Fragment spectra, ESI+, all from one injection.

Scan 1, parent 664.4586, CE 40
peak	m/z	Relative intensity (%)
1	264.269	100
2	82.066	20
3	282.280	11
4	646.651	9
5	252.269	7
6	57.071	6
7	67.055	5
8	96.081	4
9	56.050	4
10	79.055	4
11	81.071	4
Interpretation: Ion formula probably C42H64O4P+. What was isolated is the M+1 isotope of that ion. The spectrum may be mixed. It comes off at 8.7 min.

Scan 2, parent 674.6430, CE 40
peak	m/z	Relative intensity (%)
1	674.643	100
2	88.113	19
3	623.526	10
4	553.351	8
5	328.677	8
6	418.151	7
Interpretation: The ion is C42H85NNaO3+. This ion alone may not settle the call. It comes off at 8.6 min.

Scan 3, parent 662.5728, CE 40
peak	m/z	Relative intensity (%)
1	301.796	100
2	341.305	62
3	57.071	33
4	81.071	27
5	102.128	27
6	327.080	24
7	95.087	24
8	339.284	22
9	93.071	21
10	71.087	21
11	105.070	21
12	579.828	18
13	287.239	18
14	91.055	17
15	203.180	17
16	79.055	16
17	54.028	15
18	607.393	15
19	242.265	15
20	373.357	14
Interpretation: The ion is C41H76NO5+. This scan alone may not settle the call. It comes off at 8.6 min.

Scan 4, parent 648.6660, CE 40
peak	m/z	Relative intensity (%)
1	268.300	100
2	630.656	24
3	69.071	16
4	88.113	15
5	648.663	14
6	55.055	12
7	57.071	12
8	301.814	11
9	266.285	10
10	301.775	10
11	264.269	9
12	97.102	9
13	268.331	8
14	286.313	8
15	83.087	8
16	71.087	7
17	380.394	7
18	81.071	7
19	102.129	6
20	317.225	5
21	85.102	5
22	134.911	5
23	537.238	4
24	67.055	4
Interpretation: Ion formula probably C43H86NO2+. This scan alone may not settle the call. It comes off at 8.7 min.

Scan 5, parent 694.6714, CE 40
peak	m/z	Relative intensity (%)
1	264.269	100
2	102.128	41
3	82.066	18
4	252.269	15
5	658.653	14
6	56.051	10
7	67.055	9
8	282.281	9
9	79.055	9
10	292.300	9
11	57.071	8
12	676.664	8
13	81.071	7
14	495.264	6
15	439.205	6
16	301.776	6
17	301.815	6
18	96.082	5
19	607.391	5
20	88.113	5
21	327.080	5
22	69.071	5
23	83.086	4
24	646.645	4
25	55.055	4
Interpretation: The ion is C44H88NO4+. It comes off at 8.7 min.

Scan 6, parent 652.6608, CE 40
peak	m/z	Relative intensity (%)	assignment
1	88.113	100	C5H14N+
2	634.653	59	C42H84NO2+ (loss of H2O)
3	284.296	31	C18H38NO+
4	368.389	21
5	60.045	20	C2H6NO+
6	266.285	19	C18H36N+
7	95.086	15	C7H11+
8	81.071	14	C6H9+
9	67.055	13	C5H7+
10	70.066	11	C4H8N+
11	55.055	10	C4H7+
12	57.071	10	C4H9+
13	69.071	9	C5H9+
14	652.661	8	C42H86NO3+ precursor
15	302.306	8	C18H40NO2+
16	83.087	7	C6H11+
17	71.087	7	C5H11+
18	301.813	5
19	268.302	4	C18H38N+
20	59.061	4
Interpretation: Probably Cer 42:0;O2, C42H85NO3, as [M+H]+. Confidence 0.89. It comes off at 8.7 min.

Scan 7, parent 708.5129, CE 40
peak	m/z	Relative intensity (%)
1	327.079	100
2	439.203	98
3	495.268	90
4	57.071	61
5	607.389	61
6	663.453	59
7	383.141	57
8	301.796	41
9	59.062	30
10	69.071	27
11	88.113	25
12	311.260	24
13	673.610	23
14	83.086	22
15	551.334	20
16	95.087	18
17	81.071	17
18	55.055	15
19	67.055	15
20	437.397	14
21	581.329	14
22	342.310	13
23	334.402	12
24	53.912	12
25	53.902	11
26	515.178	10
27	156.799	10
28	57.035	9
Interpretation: Small ions: 88.113 C5H14N+, 83.086 C6H11+, 81.071 C6H9+, 69.071 C5H9+. Formula: undetermined. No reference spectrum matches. It comes off at 8.6 min.

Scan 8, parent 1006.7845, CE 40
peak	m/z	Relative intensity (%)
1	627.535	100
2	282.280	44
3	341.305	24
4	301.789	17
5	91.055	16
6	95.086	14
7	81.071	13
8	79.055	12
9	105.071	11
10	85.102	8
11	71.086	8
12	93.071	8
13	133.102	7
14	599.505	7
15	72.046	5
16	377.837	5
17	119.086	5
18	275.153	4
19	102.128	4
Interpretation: Small ions: 133.102 C10H13+, 105.071 C8H9+, 95.086 C7H11+, 93.071 C7H9+, 91.055 C7H7+, 85.102 C6H13+, 81.071 C6H9+, 79.055 C6H7+, 71.086 C5H11+. Possible markers: 91.055 (benzyl or tropylium). Formula: undetermined. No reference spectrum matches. It comes off at 8.7 min.

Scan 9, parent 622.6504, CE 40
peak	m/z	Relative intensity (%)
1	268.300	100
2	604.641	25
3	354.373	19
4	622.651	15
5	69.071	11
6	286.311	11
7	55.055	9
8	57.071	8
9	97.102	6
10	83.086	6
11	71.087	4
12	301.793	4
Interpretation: Ion C41H84NO2+, likely [M+H]+ of C41H83NO2; structure open. It comes off at 8.7 min.

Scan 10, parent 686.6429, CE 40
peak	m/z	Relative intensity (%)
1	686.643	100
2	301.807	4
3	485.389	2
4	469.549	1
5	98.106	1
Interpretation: The ion is C43H85NNaO3+. This ion alone may not settle the call. It comes off at 8.7 min.

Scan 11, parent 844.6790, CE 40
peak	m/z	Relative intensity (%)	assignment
1	703.662	100
2	184.074	39	C5H15NO4P+
3	81.071	37	C6H9+
4	67.055	35	C5H7+
5	95.086	30	C7H11+
6	69.071	29	C5H9+
7	83.086	22	C6H11+
8	71.087	20	C5H11+
9	85.102	16	C6H13+
10	109.102	15	C8H13+
11	97.102	13	C7H13+
12	86.097	12	C5H12N+
13	301.785	10
14	151.021	9
15	79.055	8	C6H7+
16	121.101	8	C9H13+
17	123.117	7	C9H15+
18	413.913	7
19	192.849	7
20	321.066	7
21	546.483	7
22	135.987	6
Interpretation: The ion is C48H95NO8P+. Likely class: Glycerophospholipids. Confidence 0.99. It comes off at 8.7 min.

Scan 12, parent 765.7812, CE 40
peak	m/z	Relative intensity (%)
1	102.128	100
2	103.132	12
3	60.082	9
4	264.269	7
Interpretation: Small ions: 102.128 C6H16N+, 60.082 C3H10N+. Formula: undetermined. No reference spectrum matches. The spectrum may be mixed. It comes off at 8.7 min.

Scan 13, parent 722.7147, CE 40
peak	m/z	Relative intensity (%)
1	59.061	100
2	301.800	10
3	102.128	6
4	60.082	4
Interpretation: Small ions: 102.128 C6H16N+, 59.061 C2H7N2+. Formula: undetermined. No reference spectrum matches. It comes off at 8.7 min.

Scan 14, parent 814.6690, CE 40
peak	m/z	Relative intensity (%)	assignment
1	423.384	100
2	451.416	88
3	69.071	50	C5H9+
4	81.071	40	C6H9+
5	67.055	40	C5H7+
6	301.790	35
7	83.086	35	C6H11+
8	184.074	32	C5H15NO4P+
9	57.071	30	C4H9+
10	392.293	26	C24H40O4+•
11	95.087	24	C7H11+
12	364.261	23
13	97.102	18	C7H13+
14	79.055	17	C6H7+
15	71.087	17	C5H11+
16	93.071	15	C7H9+
17	57.035	14	C3H5O+
18	121.102	14	C9H13+
19	294.315	12
20	109.102	9	C8H13+
21	107.086	8	C8H11+
22	69.035	8	C4H5O+
23	86.097	8	C5H12N+
24	266.286	8	C18H36N+
25	279.270	7	C19H35O+
26	727.191	7
27	111.118	7	C8H15+
28	85.102	7	C6H13+
29	632.958	6
30	97.066	6	C6H9O+
31	78.985	6
32	72.972	6
33	307.304	6
34	310.372	6
35	67.966	5
Interpretation: The ion is C47H93NO7P+. Likely class: Glycerophospholipids. Confidence 0.97. It comes off at 8.6 min.

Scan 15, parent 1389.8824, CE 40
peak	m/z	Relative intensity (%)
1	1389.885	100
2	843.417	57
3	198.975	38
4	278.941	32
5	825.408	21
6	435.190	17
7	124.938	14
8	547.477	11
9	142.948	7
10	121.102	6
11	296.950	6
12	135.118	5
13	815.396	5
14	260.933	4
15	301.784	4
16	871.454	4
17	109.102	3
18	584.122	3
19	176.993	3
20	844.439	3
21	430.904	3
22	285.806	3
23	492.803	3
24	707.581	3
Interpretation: Small ions: 135.118 C10H15+, 121.102 C9H13+, 109.102 C8H13+. Formula: undetermined. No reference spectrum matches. It comes off at 8.8 min.

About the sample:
Organism or sample type: Homo sapiens; Rickettsia parkeri
Instrument: Thermo Q Exactive HF hybrid Orbitrap
Study design: Human A549 lung cells were infected with the obligate intracellular bacterium Rickettsia parkeri or mock-infected, and analysed by metabolomics and lipidomics after 4 days. The aim was to find host metabolic pathways depleted in infected cells that match pathways predicted to be lost in Rickettsiaceae.
This injection: treatment: Rickettsia parkeri infection; time: 4 days; material: A549 cells; strain: A549
Study: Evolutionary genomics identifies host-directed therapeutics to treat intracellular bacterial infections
